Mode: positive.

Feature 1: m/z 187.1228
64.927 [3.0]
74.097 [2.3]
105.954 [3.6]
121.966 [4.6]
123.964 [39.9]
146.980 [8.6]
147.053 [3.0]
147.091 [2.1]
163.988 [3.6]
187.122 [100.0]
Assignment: Tentative composition C12H15N2+. Retention time: 707 s.

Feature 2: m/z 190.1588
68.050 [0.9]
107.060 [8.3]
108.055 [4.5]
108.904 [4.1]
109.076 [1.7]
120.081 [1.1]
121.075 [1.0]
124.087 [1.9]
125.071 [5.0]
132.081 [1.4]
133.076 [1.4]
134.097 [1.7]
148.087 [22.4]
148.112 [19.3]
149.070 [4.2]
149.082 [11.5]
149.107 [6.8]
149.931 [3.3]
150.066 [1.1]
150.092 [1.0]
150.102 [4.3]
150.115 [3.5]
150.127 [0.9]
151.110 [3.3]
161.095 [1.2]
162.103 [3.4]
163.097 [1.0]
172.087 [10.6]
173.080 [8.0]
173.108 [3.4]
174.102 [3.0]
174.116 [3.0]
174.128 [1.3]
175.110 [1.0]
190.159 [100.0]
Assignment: The ion is C13H20N+. This scan alone may not settle the call. Retention time: 707 s.

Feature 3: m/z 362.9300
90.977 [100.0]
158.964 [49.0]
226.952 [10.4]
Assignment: Likely salt cluster ion: C2H9O10SNa6+. Retention time: 707 s.

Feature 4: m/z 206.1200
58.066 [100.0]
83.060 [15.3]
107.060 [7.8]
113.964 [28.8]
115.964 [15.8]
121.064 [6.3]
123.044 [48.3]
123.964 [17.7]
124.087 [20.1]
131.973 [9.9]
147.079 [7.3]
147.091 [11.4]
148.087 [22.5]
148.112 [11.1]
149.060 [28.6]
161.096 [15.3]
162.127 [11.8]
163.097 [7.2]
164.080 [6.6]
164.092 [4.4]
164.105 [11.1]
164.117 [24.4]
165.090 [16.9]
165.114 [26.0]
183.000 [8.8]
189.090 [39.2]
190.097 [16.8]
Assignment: Unknown. Retention time: 708 s.

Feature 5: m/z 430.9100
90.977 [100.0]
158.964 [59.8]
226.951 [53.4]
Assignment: Likely inorganic or metal-containing ion. Retention time: 708 s.

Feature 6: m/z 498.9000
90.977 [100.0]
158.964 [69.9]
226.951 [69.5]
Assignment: Likely salt cluster ion: C7H3O10F6Na6+. Retention time: 708 s.

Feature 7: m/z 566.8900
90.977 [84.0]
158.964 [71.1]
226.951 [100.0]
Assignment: Likely inorganic or metal-containing ion. Retention time: 709 s.

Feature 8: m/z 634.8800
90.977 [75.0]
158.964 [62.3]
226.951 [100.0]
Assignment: Likely inorganic or metal-containing ion. Retention time: 709 s.

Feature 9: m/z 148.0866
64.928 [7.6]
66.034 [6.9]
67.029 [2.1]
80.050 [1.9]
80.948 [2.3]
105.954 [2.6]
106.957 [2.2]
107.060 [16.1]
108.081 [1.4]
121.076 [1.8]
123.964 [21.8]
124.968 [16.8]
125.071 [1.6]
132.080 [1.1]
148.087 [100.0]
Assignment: The ion is C8H10N3+. May be an in-source fragment. Retention time: 709 s.

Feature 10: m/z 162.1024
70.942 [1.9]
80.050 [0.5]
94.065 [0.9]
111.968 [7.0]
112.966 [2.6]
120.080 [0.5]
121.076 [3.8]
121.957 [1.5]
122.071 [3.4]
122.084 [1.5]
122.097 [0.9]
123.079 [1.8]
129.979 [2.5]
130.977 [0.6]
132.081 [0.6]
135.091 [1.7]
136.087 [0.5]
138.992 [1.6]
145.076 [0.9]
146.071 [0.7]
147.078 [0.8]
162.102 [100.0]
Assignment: The ion is C9H12N3+. Retention time: 710 s.

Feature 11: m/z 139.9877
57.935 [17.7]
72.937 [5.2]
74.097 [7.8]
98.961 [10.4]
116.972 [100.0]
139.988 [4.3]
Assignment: Likely nickel adduct ion: NiC4H6N2+. Retention time: 711 s.

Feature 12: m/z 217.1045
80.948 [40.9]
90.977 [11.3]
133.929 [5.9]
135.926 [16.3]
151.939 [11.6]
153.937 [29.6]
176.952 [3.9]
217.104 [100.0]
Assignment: Likely inorganic or metal-containing ion. Retention time: 711 s.

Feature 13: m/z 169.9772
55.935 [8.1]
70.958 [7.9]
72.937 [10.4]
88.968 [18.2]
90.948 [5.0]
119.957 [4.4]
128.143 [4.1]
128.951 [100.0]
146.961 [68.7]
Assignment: Likely inorganic or metal-containing ion. Retention time: 711 s.

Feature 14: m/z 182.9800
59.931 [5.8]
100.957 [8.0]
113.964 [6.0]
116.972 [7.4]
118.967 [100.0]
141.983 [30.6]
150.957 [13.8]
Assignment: Likely inorganic or metal-containing ion. Retention time: 711 s.

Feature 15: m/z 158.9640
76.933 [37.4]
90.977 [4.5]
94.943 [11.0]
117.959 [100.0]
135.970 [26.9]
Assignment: Likely inorganic or metal-containing ion. Retention time: 711 s.

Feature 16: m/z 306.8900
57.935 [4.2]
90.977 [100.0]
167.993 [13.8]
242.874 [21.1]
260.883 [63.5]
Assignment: Likely inorganic or metal-containing ion. Retention time: 712 s.

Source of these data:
Sample origin: Rattus
Mass spectrometer: Q Exactive
Study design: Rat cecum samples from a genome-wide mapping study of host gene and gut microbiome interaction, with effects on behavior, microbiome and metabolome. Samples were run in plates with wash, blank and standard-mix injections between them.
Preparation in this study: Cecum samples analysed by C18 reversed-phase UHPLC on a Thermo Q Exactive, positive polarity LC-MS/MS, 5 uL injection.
Sample: material: standard mix; run type: standard; method: C18 reversed-phase UHPLC, Q Exactive, positive mode
Study: SEED - Rat Cecum
